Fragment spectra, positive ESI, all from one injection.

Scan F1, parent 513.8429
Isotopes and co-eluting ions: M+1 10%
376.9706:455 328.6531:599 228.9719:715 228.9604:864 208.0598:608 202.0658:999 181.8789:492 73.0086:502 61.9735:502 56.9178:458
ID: Likely inorganic or metal-containing ion. Estimated probability 0.65. RT = 1393 s CE 23.

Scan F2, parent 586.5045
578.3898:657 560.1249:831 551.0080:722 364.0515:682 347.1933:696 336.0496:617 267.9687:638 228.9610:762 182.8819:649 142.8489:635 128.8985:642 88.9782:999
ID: Ion formula probably C34H68NO6+. A better scan would help confirm this. Some main peaks are unassigned, so the spectrum may be mixed. RT = 1393 s CE 23.

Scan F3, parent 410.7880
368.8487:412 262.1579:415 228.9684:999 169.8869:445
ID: Likely inorganic or metal-containing ion. Estimated probability 0.65. RT = 1394 s CE 23.

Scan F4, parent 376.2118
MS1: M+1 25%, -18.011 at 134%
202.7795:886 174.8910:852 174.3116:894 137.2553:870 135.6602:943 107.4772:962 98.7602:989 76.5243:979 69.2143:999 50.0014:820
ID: Ion formula probably C21H30NO5+. Another ion of the same compound would help confirm this. Some main peaks are unassigned, so the spectrum may be mixed. RT = 1398 s CE 23.

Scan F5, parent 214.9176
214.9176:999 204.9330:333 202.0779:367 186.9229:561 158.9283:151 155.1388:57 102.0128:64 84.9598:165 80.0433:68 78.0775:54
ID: Ion formula probably C5HClNaO4S+. A better scan would help confirm this. RT = 1400 s CE 23.

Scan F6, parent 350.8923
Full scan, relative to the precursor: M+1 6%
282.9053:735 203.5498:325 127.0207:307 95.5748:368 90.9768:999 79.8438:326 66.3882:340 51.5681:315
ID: Likely inorganic or metal-containing ion. A better scan would help confirm this. Estimated probability 0.78. RT = 1402 s CE 23.

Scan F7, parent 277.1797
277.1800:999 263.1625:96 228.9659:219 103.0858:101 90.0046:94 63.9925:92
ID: Ion formula probably C17H25O3+. A better scan would help confirm this. RT = 1402 s CE 23.

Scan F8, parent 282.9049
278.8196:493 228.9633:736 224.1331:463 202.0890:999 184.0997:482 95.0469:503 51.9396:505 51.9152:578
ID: Likely inorganic or metal-containing ion. A better scan would help confirm this. Estimated probability 0.78. RT = 1404 s CE 23.

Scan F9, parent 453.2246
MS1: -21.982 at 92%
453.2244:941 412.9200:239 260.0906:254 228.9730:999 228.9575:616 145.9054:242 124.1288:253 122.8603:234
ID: Ion formula probably C25H34NaO6+. RT = 1404 s CE 23.

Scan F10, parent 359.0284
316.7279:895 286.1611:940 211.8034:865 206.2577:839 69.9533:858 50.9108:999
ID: Likely inorganic or metal-containing ion. Estimated probability 0.65. The spectrum may be mixed. RT = 1405 s CE 23.

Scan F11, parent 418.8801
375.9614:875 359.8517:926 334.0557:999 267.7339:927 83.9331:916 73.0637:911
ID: Likely inorganic or metal-containing ion. Estimated probability 0.65. The spectrum may be mixed. RT = 1406 s CE 23.

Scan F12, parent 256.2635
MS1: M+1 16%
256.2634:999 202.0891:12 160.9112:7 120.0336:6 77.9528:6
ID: Ion formula probably C16H34NO+. RT = 1407 s CE 23.

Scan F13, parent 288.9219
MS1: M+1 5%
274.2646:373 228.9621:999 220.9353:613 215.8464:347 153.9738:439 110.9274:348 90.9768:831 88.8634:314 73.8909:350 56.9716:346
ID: Likely inorganic or metal-containing ion. Estimated probability 0.65. RT = 1409 s CE 23.

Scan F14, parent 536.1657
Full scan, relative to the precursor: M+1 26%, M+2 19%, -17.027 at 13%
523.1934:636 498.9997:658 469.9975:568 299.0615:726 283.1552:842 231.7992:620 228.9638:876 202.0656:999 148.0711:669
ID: Likely siloxane background ion. A better scan would help confirm this. Estimated probability 0.93. RT = 1410 s CE 23.

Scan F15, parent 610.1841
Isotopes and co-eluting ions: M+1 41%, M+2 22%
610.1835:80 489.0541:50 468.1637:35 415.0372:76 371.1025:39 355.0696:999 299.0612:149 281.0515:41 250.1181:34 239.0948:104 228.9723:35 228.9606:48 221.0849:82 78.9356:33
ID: Likely siloxane background ion. Estimated probability 0.95. RT = 1411 s CE 23.

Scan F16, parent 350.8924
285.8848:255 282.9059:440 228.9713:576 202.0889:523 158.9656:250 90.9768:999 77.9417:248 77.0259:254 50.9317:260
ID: Likely inorganic or metal-containing ion. Estimated probability 0.65. RT = 1413 s CE 23.

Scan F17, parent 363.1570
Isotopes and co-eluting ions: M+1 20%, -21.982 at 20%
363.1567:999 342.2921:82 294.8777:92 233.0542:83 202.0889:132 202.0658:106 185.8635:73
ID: Ion formula probably C21H24NaO4+. Another ion of the same compound would help confirm this. RT = 1413 s CE 23.

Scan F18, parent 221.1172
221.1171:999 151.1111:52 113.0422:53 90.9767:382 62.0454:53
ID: Ion formula probably C13H17O3+. May be an in-source fragment. RT = 1414 s CE 23.

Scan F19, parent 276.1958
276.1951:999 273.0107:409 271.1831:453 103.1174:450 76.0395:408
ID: Ion formula probably C17H26NO2+. RT = 1414 s CE 23.

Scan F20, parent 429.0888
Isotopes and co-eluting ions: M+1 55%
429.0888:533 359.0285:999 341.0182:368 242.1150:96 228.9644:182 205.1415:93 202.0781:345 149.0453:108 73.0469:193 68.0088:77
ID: Likely siloxane background ion. Estimated probability 0.95. RT = 1415 s CE 23.

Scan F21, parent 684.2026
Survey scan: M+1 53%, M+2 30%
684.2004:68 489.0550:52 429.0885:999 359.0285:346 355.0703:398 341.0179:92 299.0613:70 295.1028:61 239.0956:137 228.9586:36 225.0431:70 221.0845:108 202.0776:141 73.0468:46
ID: Likely siloxane background ion. Estimated probability 0.95. RT = 1416 s CE 23.

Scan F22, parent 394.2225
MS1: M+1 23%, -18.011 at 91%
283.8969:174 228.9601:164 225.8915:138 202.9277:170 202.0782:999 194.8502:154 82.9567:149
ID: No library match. Formula candidates: C21H32NO6+ 0.09. RT = 1416 s CE 23.

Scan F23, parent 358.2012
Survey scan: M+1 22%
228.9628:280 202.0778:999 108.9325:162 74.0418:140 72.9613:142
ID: Ion formula probably C21H28NO4+. A better scan would help confirm this. Some main peaks are unassigned, so the spectrum may be mixed. RT = 1417 s CE 23.

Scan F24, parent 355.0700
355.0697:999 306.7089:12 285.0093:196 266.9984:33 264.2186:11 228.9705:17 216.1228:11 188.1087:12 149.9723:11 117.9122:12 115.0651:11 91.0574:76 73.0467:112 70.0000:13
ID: Likely siloxane background ion. Estimated probability 0.95. RT = 1418 s CE 23.

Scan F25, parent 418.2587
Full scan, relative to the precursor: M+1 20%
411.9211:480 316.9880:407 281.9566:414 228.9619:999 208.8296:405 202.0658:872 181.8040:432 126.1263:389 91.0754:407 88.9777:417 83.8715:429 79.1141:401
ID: Ion formula probably C24H36NO5+. A better scan would help confirm this. Some main peaks are unassigned, so the spectrum may be mixed. RT = 1419 s CE 23.

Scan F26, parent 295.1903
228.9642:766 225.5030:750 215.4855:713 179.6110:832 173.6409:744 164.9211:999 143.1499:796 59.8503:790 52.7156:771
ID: Ion formula probably C17H27O4+. Some main peaks are unassigned, so the spectrum may be mixed. The spectrum may be mixed. RT = 1419 s CE 23.

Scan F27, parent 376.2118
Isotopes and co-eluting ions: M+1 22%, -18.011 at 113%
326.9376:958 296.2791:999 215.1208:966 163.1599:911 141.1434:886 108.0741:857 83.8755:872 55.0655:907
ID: Ion formula probably C21H30NO5+. Another ion of the same compound would help confirm this. Some main peaks are unassigned, so the spectrum may be mixed. RT = 1419 s CE 23.

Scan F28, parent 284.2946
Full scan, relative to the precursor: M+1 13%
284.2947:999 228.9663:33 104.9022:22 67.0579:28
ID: Ion formula C18H38NO+; adduct and structure open. RT = 1423 s CE 23.

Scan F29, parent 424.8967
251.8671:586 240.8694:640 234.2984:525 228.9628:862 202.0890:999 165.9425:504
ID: Likely inorganic or metal-containing ion. Estimated probability 0.65. The spectrum may be mixed. RT = 1426 s CE 23.

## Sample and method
Organism or sample type: Homo sapiens
Mass spectrometer: Thermo Orbitrap Exploris 240
Run details: time: 24 hours post infection; strain: HFF-hTERT fibroblasts; material: cultured fibroblast cells; treatment: HCMV infection (TB40/E-GFP)
Data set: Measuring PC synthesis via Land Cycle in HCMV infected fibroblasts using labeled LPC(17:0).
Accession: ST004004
